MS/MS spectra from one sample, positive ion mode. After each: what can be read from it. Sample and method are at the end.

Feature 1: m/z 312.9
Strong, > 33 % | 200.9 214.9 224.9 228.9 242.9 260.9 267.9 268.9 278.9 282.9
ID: Reads as inorganic or metal-containing ion. Estimated probability 0.65. RT = 13.9 min

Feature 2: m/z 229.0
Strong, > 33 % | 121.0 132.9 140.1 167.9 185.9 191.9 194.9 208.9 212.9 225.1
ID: Reads as inorganic or metal-containing ion. Estimated probability 0.65. RT = 13.9 min

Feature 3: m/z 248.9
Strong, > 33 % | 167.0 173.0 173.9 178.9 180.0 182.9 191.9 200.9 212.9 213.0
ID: Reads as inorganic or metal-containing ion. Estimated probability 0.65. RT = 14.0 min

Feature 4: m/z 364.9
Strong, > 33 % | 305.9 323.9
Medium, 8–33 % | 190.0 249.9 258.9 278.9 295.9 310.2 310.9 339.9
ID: Reads as inorganic or metal-containing ion. Estimated probability 0.65. RT = 14.0 min

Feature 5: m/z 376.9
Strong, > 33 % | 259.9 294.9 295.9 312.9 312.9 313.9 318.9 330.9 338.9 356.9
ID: Reads as inorganic or metal-containing ion. Estimated probability 0.65. RT = 14.0 min

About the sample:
Source: Homo sapiens
Acquired on: maXis
Sample: method: maXis qTOF, positive mode; clinical group: cystic fibrosis; material: sputum; extract: ethyl acetate then methanol
Data set: 4y longitudinal
